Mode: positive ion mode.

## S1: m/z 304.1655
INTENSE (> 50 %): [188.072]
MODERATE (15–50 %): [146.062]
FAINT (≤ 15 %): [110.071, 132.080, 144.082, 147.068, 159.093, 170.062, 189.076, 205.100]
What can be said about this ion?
Peaks explained: 188.072 C11H10NO2+, 159.093 C10H11N2+, 144.082 C10H10N+, 110.071 C5H8N3+. Tentatively Val-trp, CC(C)C(N)C(=O)NC(Cc1c[nH]c2ccccc12)C(=O)O or a related isomer (C16H21N3O3, [M+H]+). Likely class: Carboxylic acids and derivatives. tR 2.5 min.
Chance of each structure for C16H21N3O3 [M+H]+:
  Val-trp, CC(C)C(N)C(=O)NC(Cc1c[nH]c2ccccc12)C(=O)O, p=0.61
  2-(2-aminopentanoylamino)-3-(1H-indol-3-yl)propanoic acid, CCCC(N)C(=O)NC(Cc1c[nH]c2ccccc12)C(=O)O, p=0.07
  tryptophylvaline, CC(C)C(NC(=O)C(N)Cc1c[nH]c2ccccc12)C(=O)O, p=0.04
  other, p=0.28

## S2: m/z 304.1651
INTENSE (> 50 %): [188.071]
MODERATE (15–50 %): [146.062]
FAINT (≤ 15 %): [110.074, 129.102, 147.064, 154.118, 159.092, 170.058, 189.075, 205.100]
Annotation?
Fragments: 205.100 C11H13N2O2+, 188.071 C11H10NO2+, 159.092 C10H11N2+, 146.062 C9H8NO+, 129.102 C6H13N2O+. Tentatively Val-trp, CC(C)C(N)C(=O)NC(Cc1c[nH]c2ccccc12)C(=O)O or a related isomer (C16H21N3O3, [M+H]+). Likely class: Carboxylic acids and derivatives. tR 2.5 min.
Chance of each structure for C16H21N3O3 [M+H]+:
  Val-trp, CC(C)C(N)C(=O)NC(Cc1c[nH]c2ccccc12)C(=O)O, p=0.60
  2-(2-aminopentanoylamino)-3-(1H-indol-3-yl)propanoic acid, CCCC(N)C(=O)NC(Cc1c[nH]c2ccccc12)C(=O)O, p=0.07
  tryptophylvaline, CC(C)C(NC(=O)C(N)Cc1c[nH]c2ccccc12)C(=O)O, p=0.04
  other, p=0.29

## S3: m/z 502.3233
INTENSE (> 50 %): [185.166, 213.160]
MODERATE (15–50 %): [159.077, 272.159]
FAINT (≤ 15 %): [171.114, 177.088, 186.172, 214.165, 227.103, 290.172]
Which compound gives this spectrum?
Fragment formulas: 213.160 C11H21N2O2+, 185.166 C10H21N2O+, 159.077 C6H11N2O3+. Best ion formula, uncertain: C23H44N5O7+. tR 2.8 min.

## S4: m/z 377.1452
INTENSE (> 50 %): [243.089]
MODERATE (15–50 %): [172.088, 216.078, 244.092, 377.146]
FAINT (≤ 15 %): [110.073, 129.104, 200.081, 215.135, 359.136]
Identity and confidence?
Main product ions: 359.136 C17H19N4O5+, 216.078 C11H10N3O2+, 172.088 C10H10N3+. [M+H]+ of C17H20N4O6; best candidate, uncertain: Riboflavin, Cc1cc2nc3c(=O)[nH]c(=O)nc-3n(CC(O)C(O)C(O)CO)c2cc1C. Likely class: Pteridines and derivatives. tR 2.6 min.
Chance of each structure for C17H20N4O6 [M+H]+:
  Riboflavin, Cc1cc2nc3c(=O)[nH]c(=O)nc-3n(CC(O)C(O)C(O)CO)c2cc1C, p=0.67
  Cc1cc2nc(-c3nnco3)c(=O)n(CC(O)C(O)C(O)CO)c2cc1C, p=0.10
  Cc1cccc2c1nc1c(=O)n(C)c(=O)nc-1n2CC(O)C(O)C(O)CO, p=0.06
  Cc1cc2nc3[nH]c(=O)n(CC(O)C(O)C(O)CO)c(=O)c3nc2cc1C, p=0.06
  other, p=0.11

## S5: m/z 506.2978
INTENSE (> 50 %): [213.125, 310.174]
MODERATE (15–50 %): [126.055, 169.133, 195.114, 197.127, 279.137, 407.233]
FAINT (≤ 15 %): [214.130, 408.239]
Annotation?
C25H40N5O6+; most likely C25H39N5O6 as [M+H]+. No structure assigned. Likely class: Polypeptides. This scan alone may not settle the call. tR 2.2 min.
Chance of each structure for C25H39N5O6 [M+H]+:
  CC(C)C(N)C(=O)N1CCCC1C(=O)N1CCCC1C(=O)N1CCCC1C(=O)N1CCCC1C(=O)O (in silico), p=0.18
  other, p=0.82

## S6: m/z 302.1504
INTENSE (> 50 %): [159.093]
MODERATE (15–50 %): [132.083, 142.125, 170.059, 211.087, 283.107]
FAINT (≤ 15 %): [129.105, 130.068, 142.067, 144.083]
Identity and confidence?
Neutral losses: C3H9NO2 to 211.087. Assigned ions: 211.087 C13H11N2O+, 170.059 C11H8NO+, 159.093 C10H11N2+, 142.067 C10H8N+. Tentatively trp-pro, NC(Cc1c[nH]c2ccccc12)C(=O)N1CCCC1C(=O)O or a related isomer (C16H19N3O3, [M+H]+). Likely class: Carboxylic acids and derivatives. tR 2.6 min.
Chance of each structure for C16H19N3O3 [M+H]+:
  trp-pro, NC(Cc1c[nH]c2ccccc12)C(=O)N1CCCC1C(=O)O, p=0.65
  other, p=0.35

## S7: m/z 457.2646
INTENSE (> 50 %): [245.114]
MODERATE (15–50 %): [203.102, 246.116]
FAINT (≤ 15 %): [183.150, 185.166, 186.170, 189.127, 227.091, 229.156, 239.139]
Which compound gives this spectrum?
Best ion formula, uncertain: C21H37N4O7+. This scan alone may not settle the call. tR 2.2 min.

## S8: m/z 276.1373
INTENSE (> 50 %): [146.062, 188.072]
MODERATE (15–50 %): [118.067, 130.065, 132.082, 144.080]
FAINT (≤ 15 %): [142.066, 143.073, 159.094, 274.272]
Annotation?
By mass alone: 142.066 C10H8N+, 132.082 C9H10N+. Formula: undetermined. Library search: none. tR 1.6 min.

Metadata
Organism: Bacillus subtilis
MS platform: maXis
Genotype: morphotype ML
Strain: EA-CB0015
Data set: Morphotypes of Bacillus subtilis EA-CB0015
